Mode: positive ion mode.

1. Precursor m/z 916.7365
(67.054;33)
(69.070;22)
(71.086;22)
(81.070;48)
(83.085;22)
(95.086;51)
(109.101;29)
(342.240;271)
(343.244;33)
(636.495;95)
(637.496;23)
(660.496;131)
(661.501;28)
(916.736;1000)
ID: Ion formula probably C57H99NNaO6+. Estimated probability 0.77. RT = 721 s.
Fragment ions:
67.054: C5H7+
69.070: C5H9+
71.086: C5H11+
81.070: C6H9+
83.085: C6H11+
95.086: C7H11+
109.101: C8H13+
342.240: C20H33NNaO2+
636.495: C39H67NNaO4+
660.496: C41H67NNaO4+
916.736: C57H99NNaO6+ (precursor)

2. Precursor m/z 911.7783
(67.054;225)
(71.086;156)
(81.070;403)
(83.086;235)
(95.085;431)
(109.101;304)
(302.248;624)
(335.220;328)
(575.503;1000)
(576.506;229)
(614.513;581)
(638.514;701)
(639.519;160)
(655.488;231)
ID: Ion formula probably C57H103N2O6+. Another ion of the same compound would help confirm this. Estimated probability 0.68. RT = 712 s.
Fragment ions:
67.054: C5H7+
71.086: C5H11+
81.070: C6H9+
83.086: C6H11+
95.085: C7H11+
109.101: C8H13+
302.248: C20H32NO+
575.503: C37H67O4+
614.513: C39H68NO4+
638.514: C41H68NO4+

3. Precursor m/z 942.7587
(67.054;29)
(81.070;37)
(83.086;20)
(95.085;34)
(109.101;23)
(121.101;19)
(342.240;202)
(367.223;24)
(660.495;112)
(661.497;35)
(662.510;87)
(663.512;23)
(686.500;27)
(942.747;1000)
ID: Fragments with one fitting formula: 109.101 C8H13+, 95.085 C7H11+, 83.086 C6H11+, 81.070 C6H9+, 67.054 C5H7+. No formula scored well. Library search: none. RT = 716 s

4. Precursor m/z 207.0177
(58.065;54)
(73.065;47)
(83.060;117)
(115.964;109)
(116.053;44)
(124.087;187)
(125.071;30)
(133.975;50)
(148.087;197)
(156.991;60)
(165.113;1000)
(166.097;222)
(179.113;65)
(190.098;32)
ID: Fragments with one fitting formula: 83.060 C4H7N2+, 58.065 C3H8N+. No formula scored well. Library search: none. RT = 722 s

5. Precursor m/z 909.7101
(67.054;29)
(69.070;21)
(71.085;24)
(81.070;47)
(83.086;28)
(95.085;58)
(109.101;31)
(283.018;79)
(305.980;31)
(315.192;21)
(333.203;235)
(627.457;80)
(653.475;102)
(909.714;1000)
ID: Fragments with one fitting formula: 109.101 C8H13+, 95.085 C7H11+, 83.086 C6H11+, 81.070 C6H9+, 71.085 C5H11+, 69.070 C5H9+, 67.054 C5H7+. No formula scored well. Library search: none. RT = 717 s

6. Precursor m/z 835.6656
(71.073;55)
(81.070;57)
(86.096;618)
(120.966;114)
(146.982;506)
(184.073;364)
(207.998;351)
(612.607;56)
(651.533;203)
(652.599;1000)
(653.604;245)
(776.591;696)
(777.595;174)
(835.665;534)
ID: Likely the lipid SM 42:2;O2 (C47H93N2O6P, [M+Na]+). Estimated probability 0.87. RT = 724 s.
Fragment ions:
81.070: C6H9+
86.096: C5H12N+
146.982: C2H5NaO4P+
207.998: C3H8NNaO6P+
652.599: C42H79NNaO2+
776.591: C44H84NNaO6P+ (loss of C3H9N)
835.665: C47H93N2NaO6P+ (precursor)

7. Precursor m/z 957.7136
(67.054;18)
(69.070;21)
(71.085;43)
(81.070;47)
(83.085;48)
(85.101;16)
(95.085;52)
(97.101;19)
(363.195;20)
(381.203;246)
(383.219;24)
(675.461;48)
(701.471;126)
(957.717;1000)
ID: Fragments with one fitting formula: 97.101 C7H13+, 95.085 C7H11+, 85.101 C6H13+, 83.085 C6H11+, 81.070 C6H9+, 71.085 C5H11+, 69.070 C5H9+, 67.054 C5H7+. No formula scored well. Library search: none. RT = 692 s

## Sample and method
Instrument: Q Exactive
Run type: blank
Method: C18 positive ESI Q Exactive Plus
Title: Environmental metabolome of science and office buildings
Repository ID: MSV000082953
